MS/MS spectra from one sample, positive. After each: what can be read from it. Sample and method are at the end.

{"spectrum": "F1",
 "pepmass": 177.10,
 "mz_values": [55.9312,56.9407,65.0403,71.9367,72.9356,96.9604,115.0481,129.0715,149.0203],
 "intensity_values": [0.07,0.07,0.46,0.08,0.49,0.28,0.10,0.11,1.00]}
Reads as inorganic or metal-containing ion. This scan alone may not settle the call. Elutes at 11.0 min.

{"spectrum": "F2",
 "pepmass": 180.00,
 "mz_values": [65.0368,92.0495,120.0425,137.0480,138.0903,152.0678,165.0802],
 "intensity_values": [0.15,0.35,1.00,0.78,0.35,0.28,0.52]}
Reads as inorganic or metal-containing ion. This scan alone may not settle the call. Elutes at 11.0 min.

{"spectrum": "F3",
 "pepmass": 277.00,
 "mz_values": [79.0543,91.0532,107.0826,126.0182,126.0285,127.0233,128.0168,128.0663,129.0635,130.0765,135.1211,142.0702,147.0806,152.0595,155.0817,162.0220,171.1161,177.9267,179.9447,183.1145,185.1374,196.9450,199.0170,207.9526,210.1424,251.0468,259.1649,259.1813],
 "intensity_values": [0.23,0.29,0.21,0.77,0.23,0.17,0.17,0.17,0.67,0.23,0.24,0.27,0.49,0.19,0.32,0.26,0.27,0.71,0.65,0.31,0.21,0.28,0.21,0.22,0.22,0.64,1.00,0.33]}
Reads as inorganic or metal-containing ion. This scan alone may not settle the call. Elutes at 11.0 min.

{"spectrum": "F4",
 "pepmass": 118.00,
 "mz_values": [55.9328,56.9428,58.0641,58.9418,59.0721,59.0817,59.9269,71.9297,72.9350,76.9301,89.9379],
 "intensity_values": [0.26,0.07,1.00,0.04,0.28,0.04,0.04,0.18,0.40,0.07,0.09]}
Reads as inorganic or metal-containing ion. Elutes at 11.0 min.

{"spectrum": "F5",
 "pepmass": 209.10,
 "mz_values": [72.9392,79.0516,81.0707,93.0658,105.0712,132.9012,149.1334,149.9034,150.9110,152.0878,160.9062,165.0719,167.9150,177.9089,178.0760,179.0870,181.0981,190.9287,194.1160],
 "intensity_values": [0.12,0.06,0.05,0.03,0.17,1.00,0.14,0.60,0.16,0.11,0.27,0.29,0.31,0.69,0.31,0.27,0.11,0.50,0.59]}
Reads as inorganic or metal-containing ion. Elutes at 11.0 min.

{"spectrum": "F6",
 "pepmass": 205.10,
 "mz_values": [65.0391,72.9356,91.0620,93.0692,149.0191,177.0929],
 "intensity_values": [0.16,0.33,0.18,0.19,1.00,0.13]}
Reads as inorganic or metal-containing ion. This scan alone may not settle the call. Elutes at 11.0 min.

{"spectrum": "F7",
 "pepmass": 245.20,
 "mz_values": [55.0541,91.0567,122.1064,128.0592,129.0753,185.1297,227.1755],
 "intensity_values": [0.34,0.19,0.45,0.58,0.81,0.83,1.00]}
Reads as inorganic or metal-containing ion. This scan alone may not settle the call. Elutes at 11.0 min.

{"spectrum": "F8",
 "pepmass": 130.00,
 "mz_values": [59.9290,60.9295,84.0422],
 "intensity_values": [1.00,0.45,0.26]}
Reads as inorganic or metal-containing ion. This scan alone may not settle the call. Elutes at 11.0 min.

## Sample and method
Species: Mus musculus
Instrument: ABI Sciex 5600 TripleTOF
Preparation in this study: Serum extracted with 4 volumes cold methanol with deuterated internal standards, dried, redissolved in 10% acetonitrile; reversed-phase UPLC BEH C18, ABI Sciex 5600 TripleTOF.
Genotype: wild type
Treatment: none (chow diet)
Material: serum
Data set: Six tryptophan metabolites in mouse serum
